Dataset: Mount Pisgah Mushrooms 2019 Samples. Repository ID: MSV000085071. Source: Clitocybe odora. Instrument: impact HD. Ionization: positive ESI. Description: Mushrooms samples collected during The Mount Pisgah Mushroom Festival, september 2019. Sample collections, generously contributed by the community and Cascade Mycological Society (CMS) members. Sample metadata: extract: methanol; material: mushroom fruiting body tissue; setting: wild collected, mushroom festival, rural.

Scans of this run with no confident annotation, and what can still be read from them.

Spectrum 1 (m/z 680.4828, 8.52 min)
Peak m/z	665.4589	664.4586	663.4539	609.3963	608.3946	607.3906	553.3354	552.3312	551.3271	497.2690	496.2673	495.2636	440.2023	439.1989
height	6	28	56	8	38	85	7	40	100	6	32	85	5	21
Precursor loses NH3 to 663.4539. Likely Tris(2,4-di-tert-butylphenyl)phosphate, CC(C)(C)c1ccc(OP(=O)(Oc2ccc(C(C)(C)C)cc2C(C)(C)C)Oc2ccc(C(C)(C)C)cc2C(C)(C)C)c(C(C)(C)C)c1 (C42H63O4P, [M+NH4]+). Class: Organic phosphoric acids and derivatives. Estimated probability 0.80.
Structure candidates for C42H63O4P [M+NH4]+, most likely first: Tris(2,4-di-tert-butylphenyl)phosphate, CC(C)(C)c1ccc(OP(=O)(Oc2ccc(C(C)(C)C)cc2C(C)(C)C)Oc2ccc(C(C)(C)C)cc2C(C)(C)C)c(C(C)(C)C)c1, p=0.80 | something else, p=0.20

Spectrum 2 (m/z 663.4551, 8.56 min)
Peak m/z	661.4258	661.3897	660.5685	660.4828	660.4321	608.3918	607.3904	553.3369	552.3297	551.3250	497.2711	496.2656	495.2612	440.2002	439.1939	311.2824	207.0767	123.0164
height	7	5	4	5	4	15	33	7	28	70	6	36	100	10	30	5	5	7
Precursor loses C4H8 to 607.3904. Tentative composition C42H64O4P+. This ion alone may not settle the call.

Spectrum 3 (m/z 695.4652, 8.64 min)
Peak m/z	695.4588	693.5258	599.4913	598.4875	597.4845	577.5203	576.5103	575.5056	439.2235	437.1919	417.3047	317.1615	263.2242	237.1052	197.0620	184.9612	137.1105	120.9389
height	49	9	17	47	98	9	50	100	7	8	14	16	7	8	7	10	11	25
Precursor loses H3PO4 to 597.4845. Composition C37H69NaO8P+; not identified further.

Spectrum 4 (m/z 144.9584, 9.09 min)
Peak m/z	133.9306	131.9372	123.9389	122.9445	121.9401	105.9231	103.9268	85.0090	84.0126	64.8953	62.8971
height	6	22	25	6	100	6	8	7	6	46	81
Likely inorganic or metal-containing ion. Estimated probability 0.80.

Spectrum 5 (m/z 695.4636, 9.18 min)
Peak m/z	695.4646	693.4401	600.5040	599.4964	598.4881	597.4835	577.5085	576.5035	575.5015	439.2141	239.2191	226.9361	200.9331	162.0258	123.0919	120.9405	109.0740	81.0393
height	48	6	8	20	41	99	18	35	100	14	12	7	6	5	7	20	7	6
Precursor loses H3PO4 to 597.4835. Probably PA 34:2, C37H69O8P, as [M+Na]+. Estimated probability 0.89.

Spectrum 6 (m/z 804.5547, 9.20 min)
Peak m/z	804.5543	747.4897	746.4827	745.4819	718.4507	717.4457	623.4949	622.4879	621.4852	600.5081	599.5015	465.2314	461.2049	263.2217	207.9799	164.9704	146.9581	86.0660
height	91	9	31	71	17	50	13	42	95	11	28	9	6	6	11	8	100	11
Precursor loses C3H9N to 745.4819. Fragments: 745.4819 C41H71NaO8P+, 717.4457 C39H67NaO8P+, 600.5081 C33H72NNaO4P+. Tentative composition C44H80NNaO8P+. Estimated probability 0.77.

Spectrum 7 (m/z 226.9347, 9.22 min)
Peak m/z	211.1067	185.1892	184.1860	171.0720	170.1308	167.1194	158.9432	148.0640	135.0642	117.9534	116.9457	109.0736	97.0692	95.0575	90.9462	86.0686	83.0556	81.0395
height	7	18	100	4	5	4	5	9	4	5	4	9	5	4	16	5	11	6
Likely inorganic or metal-containing ion. A better scan would help confirm this. Estimated probability 0.76.

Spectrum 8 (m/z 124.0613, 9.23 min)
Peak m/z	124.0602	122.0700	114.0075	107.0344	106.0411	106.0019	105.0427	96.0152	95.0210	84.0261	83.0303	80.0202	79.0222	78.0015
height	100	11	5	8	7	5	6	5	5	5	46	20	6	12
Precursor loses NH3 to 107.0344. Tentative composition C3H10NO4+. A better scan would help confirm this.

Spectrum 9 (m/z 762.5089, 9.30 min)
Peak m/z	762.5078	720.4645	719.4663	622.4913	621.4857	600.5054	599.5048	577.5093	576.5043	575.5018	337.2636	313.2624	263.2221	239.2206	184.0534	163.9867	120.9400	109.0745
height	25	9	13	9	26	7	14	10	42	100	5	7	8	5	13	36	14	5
Precursor loses C2H8NO4P to 621.4857. Tentative composition C43H73NO8P+. Estimated probability 0.64.

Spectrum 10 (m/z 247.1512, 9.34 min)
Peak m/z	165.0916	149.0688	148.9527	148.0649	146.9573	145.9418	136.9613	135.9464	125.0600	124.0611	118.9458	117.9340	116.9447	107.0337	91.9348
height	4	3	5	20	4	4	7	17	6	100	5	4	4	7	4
Formula: undetermined. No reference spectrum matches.

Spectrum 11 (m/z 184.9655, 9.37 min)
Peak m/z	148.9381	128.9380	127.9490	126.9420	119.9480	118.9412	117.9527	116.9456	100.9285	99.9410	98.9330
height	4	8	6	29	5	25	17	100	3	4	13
Likely inorganic or metal-containing ion. Estimated probability 0.80.
